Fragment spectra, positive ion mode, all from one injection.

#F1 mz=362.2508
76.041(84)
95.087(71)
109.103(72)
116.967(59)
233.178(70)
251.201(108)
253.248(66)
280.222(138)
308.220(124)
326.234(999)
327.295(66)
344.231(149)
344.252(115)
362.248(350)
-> Ion C18H36NO6+, likely [M+H]+ of C18H35NO6; structure open. Class: Carboxylic acids and derivatives. This scan alone may not settle the call. (p = 0.92). Observed at 580 s.
Candidates for C18H35NO6 [M+H]+, with the chance of each: O=C(O)CNC(=O)CCCCCCCC(O)C(O)CCCCCCO (in silico) (0.17); other (0.83)
Peak assignments: m/z 95.087 C7H11+; m/z 251.201 C16H27O2+; m/z 326.234 C18H32NO4+ loss of 2 H2O

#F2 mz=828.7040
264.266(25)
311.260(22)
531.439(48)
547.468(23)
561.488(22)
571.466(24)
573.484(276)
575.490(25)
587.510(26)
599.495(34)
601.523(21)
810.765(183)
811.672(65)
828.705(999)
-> Tentative composition C52H94NO6+. Observed at 585 s.
Peak assignments: m/z 311.260 C19H35O3+; m/z 531.439 C34H59O4+; m/z 547.468 C35H63O4+; m/z 561.488 C36H65O4+; m/z 573.484 C37H65O4+; m/z 587.510 C38H67O4+; m/z 601.523 C39H69O4+; m/z 828.705 C52H94NO6+ precursor

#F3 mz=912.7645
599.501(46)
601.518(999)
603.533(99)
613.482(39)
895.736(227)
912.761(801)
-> Tentative composition C57H102NO7+. Observed at 591 s.
Peak assignments: m/z 599.501 C39H67O4+; m/z 601.518 C39H69O4+; m/z 603.533 C39H71O4+; m/z 895.736 C57H99O7+ loss of NH3; m/z 912.761 C57H102NO7+ precursor

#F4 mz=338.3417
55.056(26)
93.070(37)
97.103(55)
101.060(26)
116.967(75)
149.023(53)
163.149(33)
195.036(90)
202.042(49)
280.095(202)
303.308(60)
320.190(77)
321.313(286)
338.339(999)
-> Ion formula C22H44NO+; adduct and structure open. Observed at 580 s.

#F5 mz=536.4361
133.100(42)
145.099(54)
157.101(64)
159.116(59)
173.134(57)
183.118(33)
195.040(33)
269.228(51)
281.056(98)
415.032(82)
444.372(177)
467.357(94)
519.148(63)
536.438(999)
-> No confident match or formula. Observed at 580 s.

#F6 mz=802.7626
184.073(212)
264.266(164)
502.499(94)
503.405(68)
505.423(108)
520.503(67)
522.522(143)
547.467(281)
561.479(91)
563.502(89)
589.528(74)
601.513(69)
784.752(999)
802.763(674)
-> Ion C52H100NO4+, likely [M+H]+ of C52H99NO4; structure open. (p = 0.83). Observed at 583 s.
Candidates for C52H99NO4 [M+H]+, with the chance of each: CCCCCCCCC=CCCCCCCCC(=O)OCC(NC(=O)CCCCCCCCCCCCCCC)C(O)C=CCCCCCCCCCCCCC (0.52); CCCCCCCCC=CCCCCCCCC(=O)NC(COC(=O)CCCCCCCCCCCCCCC)C(O)C=CCCCCCCCCCCCCC (0.16); other (0.32)
Peak assignments: m/z 502.499 C34H64NO+; m/z 505.423 C32H57O4+; m/z 522.522 C34H68NO2+; m/z 563.502 C36H67O4+; m/z 784.752 C52H98NO3+ loss of H2O; m/z 802.763 C52H100NO4+ precursor

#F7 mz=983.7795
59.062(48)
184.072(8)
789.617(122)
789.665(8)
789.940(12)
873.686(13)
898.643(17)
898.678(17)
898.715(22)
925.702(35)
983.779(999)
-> Tentative composition C63H103N2O6+. This ion alone may not settle the call. (p = 0.60). Observed at 592 s.
Peak assignments: m/z 789.617 C50H81N2O5+; m/z 789.665 C55H85N2O+; m/z 898.715 C62H92NO3+ loss of CH11NO3; m/z 925.702 C59H93N2O6+ loss of C4H10; m/z 983.779 C63H103N2O6+ precursor

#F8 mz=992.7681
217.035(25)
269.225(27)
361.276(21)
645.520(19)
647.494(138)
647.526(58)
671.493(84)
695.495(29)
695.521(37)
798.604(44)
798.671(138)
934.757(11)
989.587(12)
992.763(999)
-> Tentative composition C65H102NO6+. (p = 0.81). Observed at 594 s.
Peak assignments: m/z 269.225 C20H29+; m/z 361.276 C23H37O3+; m/z 645.520 C44H69O3+; m/z 695.521 C44H71O6+; m/z 798.604 C52H80NO5+; m/z 992.763 C65H102NO6+ precursor

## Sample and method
Organism: Homo sapiens
Time: 3 months
Method: positive mode
Material: serum
Clinical group: no significant arthralgia, stayed on therapy
Treatment: aromatase inhibitor therapy
Title: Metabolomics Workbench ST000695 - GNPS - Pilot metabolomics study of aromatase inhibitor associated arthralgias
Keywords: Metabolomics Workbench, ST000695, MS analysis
